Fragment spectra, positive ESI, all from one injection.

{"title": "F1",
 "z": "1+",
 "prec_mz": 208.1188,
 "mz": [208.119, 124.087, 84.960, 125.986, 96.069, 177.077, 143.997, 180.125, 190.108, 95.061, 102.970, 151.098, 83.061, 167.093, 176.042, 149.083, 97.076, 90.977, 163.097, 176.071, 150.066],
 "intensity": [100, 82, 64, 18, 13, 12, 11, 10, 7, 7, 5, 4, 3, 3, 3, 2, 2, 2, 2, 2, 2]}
Best ion formula, uncertain: C9H14N5O+. Estimated probability 0.52. Retention time: 0.6 min.
Peak formulas, by exact mass: 95.061 = C5H7N2+ | 124.087 = C6H10N3+ (loss of C3H4N2O) | 151.098 = C7H11N4+ (loss of C2H3NO) | 177.077 = C8H9N4O+ (loss of CH5N) | 180.125 = C8H14N5+ (loss of CO) | 190.108 = C9H12N5+ (loss of H2O) | 208.119 = precursor

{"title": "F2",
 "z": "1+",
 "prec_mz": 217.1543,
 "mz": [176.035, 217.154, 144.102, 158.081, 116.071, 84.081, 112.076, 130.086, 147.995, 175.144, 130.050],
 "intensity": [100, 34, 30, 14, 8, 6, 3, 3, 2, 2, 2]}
Ion formula C10H21N2O3+; adduct and structure open. This scan alone may not settle the call. Retention time: 0.6 min.

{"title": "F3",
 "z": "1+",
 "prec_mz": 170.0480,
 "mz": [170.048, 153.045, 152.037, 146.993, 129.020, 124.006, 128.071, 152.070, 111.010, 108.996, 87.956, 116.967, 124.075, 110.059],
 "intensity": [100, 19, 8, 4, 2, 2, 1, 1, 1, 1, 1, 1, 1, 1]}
Mass differences fit H2O to 152.037. Tentative formulas, best first: C4H12NO4S+, score 0.87. If right, neutral C4H11NO4S, [M+H]+. Under C4H12NO4S+: assigned ions: 152.037 C4H10NO3S+, 124.006 C2H6NO3S+, 108.996 C2H5O3S+. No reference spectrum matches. Retention time: 0.7 min.

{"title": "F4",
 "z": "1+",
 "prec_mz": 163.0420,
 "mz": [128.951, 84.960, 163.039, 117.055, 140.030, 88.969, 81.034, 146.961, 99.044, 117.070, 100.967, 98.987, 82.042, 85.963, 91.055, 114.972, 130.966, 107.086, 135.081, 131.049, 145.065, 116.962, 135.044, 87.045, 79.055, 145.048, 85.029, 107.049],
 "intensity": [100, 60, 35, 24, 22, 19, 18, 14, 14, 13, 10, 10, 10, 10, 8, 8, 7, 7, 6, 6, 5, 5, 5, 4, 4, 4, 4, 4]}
Small ions: 117.055 C5H9O3+, 99.044 C5H7O2+. Formula: undetermined. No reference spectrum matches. Retention time: 0.8 min.

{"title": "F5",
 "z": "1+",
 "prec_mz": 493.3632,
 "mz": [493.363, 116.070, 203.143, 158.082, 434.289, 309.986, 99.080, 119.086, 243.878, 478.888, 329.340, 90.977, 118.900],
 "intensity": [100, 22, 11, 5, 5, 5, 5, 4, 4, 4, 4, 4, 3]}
Best ion formula, uncertain: C28H49N2O5+. Estimated probability 0.76. Retention time: 4.2 min.
Peak formulas, by exact mass: 99.080 = C6H11O+ | 116.070 = C5H10NO2+ | 119.086 = C9H11+ | 158.082 = C7H12NO3+ | 203.143 = C14H19O+ | 493.363 = precursor

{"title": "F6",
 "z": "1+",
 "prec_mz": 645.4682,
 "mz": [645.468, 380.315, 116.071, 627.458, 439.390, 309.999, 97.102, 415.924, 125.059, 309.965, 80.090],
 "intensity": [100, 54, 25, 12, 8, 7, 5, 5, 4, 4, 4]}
Mass differences fit H2O to 627.458. Small ions: 116.071 C5H10NO2+, 97.102 C7H13+. Formula: undetermined. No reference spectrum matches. Retention time: 4.9 min.

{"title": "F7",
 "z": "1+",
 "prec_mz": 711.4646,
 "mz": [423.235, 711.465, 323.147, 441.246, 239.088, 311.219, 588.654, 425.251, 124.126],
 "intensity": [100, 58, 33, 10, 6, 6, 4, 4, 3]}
Formula: undetermined. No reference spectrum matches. Retention time: 5.9 min.

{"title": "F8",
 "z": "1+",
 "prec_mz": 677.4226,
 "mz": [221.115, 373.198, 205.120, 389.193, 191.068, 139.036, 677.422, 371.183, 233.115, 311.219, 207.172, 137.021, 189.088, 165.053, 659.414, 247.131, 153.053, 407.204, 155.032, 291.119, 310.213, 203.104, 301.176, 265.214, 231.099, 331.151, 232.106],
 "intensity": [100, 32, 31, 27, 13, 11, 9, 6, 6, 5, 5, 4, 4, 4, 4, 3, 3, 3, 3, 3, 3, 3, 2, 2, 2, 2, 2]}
Best ion formula, uncertain: C36H62NaO10+. Estimated probability 0.52. Retention time: 6.6 min.
Peak formulas, by exact mass: 137.021 = C5H6NaO3+ | 139.036 = C5H8NaO3+ | 189.088 = C10H14NaO2+ | 191.068 = C9H12NaO3+ | 205.120 = C11H18NaO2+ | 207.172 = C12H24NaO+ | 221.115 = C11H18NaO3+ | 233.115 = C12H18NaO3+ | 311.219 = C16H32NaO4+ | 371.183 = C20H28NaO5+ | 389.193 = C20H30NaO6+ | 677.422 = precursor

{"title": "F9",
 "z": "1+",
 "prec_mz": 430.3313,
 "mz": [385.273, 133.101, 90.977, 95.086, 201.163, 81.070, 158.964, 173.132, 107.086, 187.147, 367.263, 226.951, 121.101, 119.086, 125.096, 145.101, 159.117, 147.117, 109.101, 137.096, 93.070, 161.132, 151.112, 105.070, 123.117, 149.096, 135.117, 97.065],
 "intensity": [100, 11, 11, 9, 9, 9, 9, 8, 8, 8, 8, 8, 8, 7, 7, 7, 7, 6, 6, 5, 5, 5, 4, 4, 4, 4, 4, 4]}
Best ion formula, uncertain: C27H44NO3+. Estimated probability 0.83. Retention time: 6.8 min.
Peak formulas, by exact mass: 81.070 = C6H9+ | 93.070 = C7H9+ | 95.086 = C7H11+ | 105.070 = C8H9+ | 107.086 = C8H11+ | 109.101 = C8H13+ | 119.086 = C9H11+ | 121.101 = C9H13+ | 123.117 = C9H15+ | 125.096 = C8H13O+ | 133.101 = C10H13+ | 137.096 = C9H13O+ | 145.101 = C11H13+ | 147.117 = C11H15+ | 151.112 = C10H15O+ | 159.117 = C12H15+ | 161.132 = C12H17+ | 173.132 = C13H17+ | 201.163 = C15H21+ | 367.263 = C25H35O2+ (loss of C2H9NO) | 385.273 = C25H37O3+ (loss of C2H7N)

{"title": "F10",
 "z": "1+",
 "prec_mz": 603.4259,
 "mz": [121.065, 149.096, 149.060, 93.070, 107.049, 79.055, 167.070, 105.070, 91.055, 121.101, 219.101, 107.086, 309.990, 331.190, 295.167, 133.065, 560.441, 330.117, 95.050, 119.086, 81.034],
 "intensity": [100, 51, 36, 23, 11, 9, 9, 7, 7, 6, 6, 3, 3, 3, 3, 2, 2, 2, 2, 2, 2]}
Small ions: 149.096 C10H13O+, 121.101 C9H13+, 121.065 C8H9O+, 107.049 C7H7O+, 105.070 C8H9+, 93.070 C7H9+, 91.055 C7H7+, 79.055 C6H7+. Formula: undetermined. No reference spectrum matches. Retention time: 8.0 min.

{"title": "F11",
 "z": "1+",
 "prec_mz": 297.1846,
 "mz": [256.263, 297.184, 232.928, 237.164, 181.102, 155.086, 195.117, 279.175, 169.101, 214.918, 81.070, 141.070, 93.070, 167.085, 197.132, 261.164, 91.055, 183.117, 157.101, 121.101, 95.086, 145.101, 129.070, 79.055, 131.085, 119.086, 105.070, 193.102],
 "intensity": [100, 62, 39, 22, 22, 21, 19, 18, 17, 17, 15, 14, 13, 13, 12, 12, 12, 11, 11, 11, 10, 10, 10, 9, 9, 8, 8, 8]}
Ion formula C20H25O2+; adduct and structure open. Estimated probability 1.00. Retention time: 8.1 min.
Peak formulas, by exact mass: 79.055 = C6H7+ | 81.070 = C6H9+ | 91.055 = C7H7+ | 93.070 = C7H9+ | 95.086 = C7H11+ | 105.070 = C8H9+ | 119.086 = C9H11+ | 121.101 = C9H13+ | 129.070 = C10H9+ | 131.085 = C10H11+ | 141.070 = C11H9+ | 145.101 = C11H13+ | 155.086 = C12H11+ | 157.101 = C12H13+ | 167.085 = C13H11+ | 169.101 = C13H13+ | 181.102 = C14H13+ | 183.117 = C14H15+ | 193.102 = C15H13+ | 195.117 = C15H15+ | 197.132 = C15H17+ | 237.164 = C18H21+ (loss of C2H4O2) | 261.164 = C20H21+ (loss of 2 H2O) | 279.175 = C20H23O+ (loss of H2O) | 297.184 = precursor

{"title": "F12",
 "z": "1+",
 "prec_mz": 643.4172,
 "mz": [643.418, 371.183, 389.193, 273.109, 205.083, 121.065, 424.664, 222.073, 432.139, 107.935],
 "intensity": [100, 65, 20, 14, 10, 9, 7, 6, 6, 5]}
Best ion formula, uncertain: C36H60NaO8+. Estimated probability 0.72. Retention time: 8.5 min.
Peak formulas, by exact mass: 121.065 = C8H9O+ | 205.083 = C10H14NaO3+ | 371.183 = C20H28NaO5+ | 389.193 = C20H30NaO6+ | 643.418 = precursor

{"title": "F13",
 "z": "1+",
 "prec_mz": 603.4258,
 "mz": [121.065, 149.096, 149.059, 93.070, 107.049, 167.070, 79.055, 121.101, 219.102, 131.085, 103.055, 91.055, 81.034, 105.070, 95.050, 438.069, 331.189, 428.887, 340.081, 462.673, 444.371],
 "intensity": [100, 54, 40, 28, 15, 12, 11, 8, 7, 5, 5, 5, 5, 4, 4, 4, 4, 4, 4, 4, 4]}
Tentative formulas, best first: C36H59O7+, score 0.64. If right, neutral C36H58O7, [M+H]+. Under C36H59O7+: peaks explained: 219.102 C13H15O3+, 167.070 C9H11O3+, 149.096 C10H13O+, 149.059 C9H9O2+, 131.085 C10H11+, 121.101 C9H13+, 121.065 C8H9O+, 107.049 C7H7O+, 105.070 C8H9+, 103.055 C8H7+, 95.050 C6H7O+, 93.070 C7H9+, 91.055 C7H7+, 81.034 C5H5O+, 79.055 C6H7+. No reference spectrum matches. Retention time: 8.5 min.

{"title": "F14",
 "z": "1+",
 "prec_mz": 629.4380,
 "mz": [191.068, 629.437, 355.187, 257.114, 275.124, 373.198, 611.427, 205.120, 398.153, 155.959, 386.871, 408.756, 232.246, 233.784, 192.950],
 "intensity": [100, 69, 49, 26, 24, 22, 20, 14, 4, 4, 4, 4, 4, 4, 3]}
Best ion formula, uncertain: C36H62NaO7+. Estimated probability 0.66. Retention time: 9.6 min.
Peak formulas, by exact mass: 191.068 = C9H12NaO3+ | 205.120 = C11H18NaO2+ | 257.114 = C14H18NaO3+ | 355.187 = C20H28NaO4+ | 373.198 = C20H30NaO5+ | 611.427 = C36H60NaO6+ (loss of H2O) | 629.437 = precursor

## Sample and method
Organism or sample type: Stachytarpheta cayennensis
MS platform: Q Exactive
Extract: methanol-water (4:1)
Latitude and longitude as deposited: 21.65 N, 158.07 W
Material: plant
Method: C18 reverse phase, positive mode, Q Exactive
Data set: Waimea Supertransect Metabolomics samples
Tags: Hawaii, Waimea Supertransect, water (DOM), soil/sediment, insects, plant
